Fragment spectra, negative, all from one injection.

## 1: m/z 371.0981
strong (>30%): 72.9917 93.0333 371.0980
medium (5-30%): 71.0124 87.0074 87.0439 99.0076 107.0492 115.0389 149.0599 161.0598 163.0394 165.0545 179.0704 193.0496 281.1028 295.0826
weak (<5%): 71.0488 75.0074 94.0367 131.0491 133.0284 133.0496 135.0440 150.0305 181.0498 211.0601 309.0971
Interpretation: Ion C16H19O10-, likely [M-H]- of C16H20O10; structure open. Energy setting: 27.5.

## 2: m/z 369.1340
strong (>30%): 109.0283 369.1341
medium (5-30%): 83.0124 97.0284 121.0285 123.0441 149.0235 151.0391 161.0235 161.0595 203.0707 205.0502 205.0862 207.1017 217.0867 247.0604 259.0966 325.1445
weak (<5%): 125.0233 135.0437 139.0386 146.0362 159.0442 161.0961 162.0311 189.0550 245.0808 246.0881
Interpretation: Mass differences fit CO2 to 325.1445. Energy setting: 27.5.

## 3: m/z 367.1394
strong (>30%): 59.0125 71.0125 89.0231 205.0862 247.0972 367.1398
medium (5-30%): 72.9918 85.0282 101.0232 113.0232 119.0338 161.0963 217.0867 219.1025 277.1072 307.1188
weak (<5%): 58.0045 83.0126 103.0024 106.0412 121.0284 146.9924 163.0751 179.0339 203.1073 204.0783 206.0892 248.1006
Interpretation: Mass differences fit C2H4O2 to 307.1188, C6H10O5 to 205.0862. Fragments with one fitting formula: 106.0412 C5H4N3-. Energy setting: 27.5.

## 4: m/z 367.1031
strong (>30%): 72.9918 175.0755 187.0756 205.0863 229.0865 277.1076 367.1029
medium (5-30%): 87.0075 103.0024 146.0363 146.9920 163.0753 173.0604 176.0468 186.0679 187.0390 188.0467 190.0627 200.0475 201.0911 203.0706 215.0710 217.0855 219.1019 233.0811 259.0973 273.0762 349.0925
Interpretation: Ion C17H19O9-, likely [M-H]- of C17H20O9; structure open. (p = 0.99). Energy setting: 27.5.
Assigned peaks: 173.0604 C11H9O2- (C6H10O7 lost) | 187.0756 C12H11O2- (C5H8O7 lost) | 190.0627 C11H10O3-• | 200.0475 C12H8O3-• | 203.0706 C12H11O3- (C5H8O6 lost) | 205.0863 C12H13O3- (C5H6O6 lost) | 215.0710 C13H11O3- (C4H8O6 lost) | 219.1019 C13H15O3- (C4H4O6 lost) | 229.0865 C14H13O3- (C3H6O6 lost) | 233.0811 C13H13O4- (C4H6O5 lost) | 259.0973 C15H15O4- (C2H4O5 lost) | 273.0762 C15H13O5- (C2H6O4 lost) | 277.1076 C15H17O5- (C2H2O4 lost) | 349.0925 C17H17O8- (H2O lost) | 367.1029 precursor

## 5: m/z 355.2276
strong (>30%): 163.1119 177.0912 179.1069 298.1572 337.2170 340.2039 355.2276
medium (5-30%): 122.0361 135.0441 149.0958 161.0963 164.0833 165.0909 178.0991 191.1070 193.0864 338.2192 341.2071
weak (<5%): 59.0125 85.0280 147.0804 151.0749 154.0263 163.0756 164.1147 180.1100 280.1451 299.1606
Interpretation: Mass differences fit H2O to 337.2170. Fragments with one fitting formula: 122.0361 C5H4N3O-. Energy setting: 27.5.

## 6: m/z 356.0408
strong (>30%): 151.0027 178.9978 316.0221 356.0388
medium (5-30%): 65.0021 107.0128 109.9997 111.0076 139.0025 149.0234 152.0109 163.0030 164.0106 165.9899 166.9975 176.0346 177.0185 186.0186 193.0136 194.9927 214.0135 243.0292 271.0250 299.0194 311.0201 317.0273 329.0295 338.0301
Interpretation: Mass differences fit H2O to 338.0301, HCN to 329.0295, CH3NO to 311.0201. Energy setting: 27.5.

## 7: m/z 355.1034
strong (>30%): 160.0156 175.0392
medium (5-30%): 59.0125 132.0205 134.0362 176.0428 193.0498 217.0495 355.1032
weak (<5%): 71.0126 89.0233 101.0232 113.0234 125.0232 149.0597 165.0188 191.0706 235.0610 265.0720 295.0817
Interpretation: Tentative composition C16H19O9-. This spectrum alone may not be enough to confirm it. (p = 0.65). Energy setting: 27.5.
Assigned peaks: 175.0392 C10H7O3- (C6H12O6 lost) | 193.0498 C10H9O4- (C6H10O5 lost) | 355.1032 precursor

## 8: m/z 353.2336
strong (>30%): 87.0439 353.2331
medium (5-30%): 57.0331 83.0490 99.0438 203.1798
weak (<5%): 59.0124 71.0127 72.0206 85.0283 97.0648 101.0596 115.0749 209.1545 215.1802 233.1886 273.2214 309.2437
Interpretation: Tentative composition C20H33O5-. Energy setting: 27.5.

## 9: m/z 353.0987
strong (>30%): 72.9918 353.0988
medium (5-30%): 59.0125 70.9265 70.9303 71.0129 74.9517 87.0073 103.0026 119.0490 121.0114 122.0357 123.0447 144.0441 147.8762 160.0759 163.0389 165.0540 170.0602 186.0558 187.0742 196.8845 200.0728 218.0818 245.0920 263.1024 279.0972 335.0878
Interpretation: Mass differences fit H2O to 335.0878. Fragments with one fitting formula: 123.0447 C7H7O2-, 122.0357 C5H4N3O-. Energy setting: 27.5.

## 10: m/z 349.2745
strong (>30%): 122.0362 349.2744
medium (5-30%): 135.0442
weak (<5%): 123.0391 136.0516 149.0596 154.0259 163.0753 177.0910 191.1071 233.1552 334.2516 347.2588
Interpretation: Ion C22H37O3-, likely [M-H]- of C22H38O3; structure open. Energy setting: 27.5.

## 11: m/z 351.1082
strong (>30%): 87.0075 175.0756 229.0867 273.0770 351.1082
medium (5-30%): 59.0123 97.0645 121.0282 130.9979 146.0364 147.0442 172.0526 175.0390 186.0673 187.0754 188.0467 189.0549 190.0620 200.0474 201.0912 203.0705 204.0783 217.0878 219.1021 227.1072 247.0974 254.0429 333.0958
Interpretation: Composition C17H19O8-; not identified further. (p = 1.00). Energy setting: 27.5.
Assigned peaks: 130.9979 C4H3O5- | 146.0364 C9H6O2-• | 172.0526 C11H8O2-• | 175.0756 C11H11O2- (C6H8O6 lost) | 189.0549 C11H9O3- (C6H10O5 lost) | 200.0474 C12H8O3-• | 201.0912 C13H13O2- (C4H6O6 lost) | 203.0705 C12H11O3- (C5H8O5 lost) | 217.0878 C13H13O3- (C4H6O5 lost) | 219.1021 C13H15O3- (C4H4O5 lost) | 227.1072 C15H15O2- (C2H4O6 lost) | 229.0867 C14H13O3- (C3H6O5 lost) | 247.0974 C14H15O4- (C3H4O4 lost) | 273.0770 C15H13O5- (C2H6O3 lost) | 351.1082 precursor

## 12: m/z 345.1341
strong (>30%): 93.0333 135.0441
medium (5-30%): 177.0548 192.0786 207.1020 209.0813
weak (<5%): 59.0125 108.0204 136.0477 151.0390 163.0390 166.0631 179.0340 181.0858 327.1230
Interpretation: Composition C19H21O6-; not identified further. Energy setting: 27.5.

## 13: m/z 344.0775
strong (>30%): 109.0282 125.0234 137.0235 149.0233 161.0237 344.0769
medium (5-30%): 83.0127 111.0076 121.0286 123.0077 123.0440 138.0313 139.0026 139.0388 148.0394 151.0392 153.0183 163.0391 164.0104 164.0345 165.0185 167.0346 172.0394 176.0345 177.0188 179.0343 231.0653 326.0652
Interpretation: Fragments with one fitting formula: 138.0313 C5H4N3O2-. Energy setting: 27.5.

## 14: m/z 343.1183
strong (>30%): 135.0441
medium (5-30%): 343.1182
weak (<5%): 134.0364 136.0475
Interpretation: Ion C19H19O6-, likely [M-H]- of C19H20O6; structure open. Energy setting: 27.5.

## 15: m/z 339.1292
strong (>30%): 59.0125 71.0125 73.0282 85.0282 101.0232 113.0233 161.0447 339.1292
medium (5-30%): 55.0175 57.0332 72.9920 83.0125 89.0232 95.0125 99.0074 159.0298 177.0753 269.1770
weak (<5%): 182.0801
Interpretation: Composition C13H23O10-; not identified further. Energy setting: 27.5.

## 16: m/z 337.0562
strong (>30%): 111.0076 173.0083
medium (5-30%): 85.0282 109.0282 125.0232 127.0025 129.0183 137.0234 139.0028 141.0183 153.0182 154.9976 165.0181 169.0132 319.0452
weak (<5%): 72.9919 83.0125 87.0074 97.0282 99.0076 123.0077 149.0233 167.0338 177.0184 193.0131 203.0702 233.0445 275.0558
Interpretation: Ion C15H13O9-, likely [M-H]- of C15H14O9; structure open. Energy setting: 27.5.

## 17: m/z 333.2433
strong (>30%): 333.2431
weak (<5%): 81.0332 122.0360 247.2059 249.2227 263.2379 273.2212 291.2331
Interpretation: Composition C21H33O3-; not identified further. Energy setting: 27.5.

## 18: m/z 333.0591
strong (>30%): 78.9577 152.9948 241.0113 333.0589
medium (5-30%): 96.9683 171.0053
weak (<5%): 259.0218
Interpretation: Mass differences fit C6H10O5 to 171.0053, C6H12O6 to 152.9948. Energy setting: 27.5.

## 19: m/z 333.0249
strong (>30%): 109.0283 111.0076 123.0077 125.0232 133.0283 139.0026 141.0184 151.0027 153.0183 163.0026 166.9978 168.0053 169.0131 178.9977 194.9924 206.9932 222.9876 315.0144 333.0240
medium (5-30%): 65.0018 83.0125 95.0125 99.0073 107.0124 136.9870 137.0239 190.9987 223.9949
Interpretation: Composition C15H9O9-; not identified further. Energy setting: 27.5.

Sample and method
Source given for the study: Cheniella glauca
Acquired on: Q Exactive
Study: Reference metabolome of Cheniella glauca, several tissues, redundant spectra removed
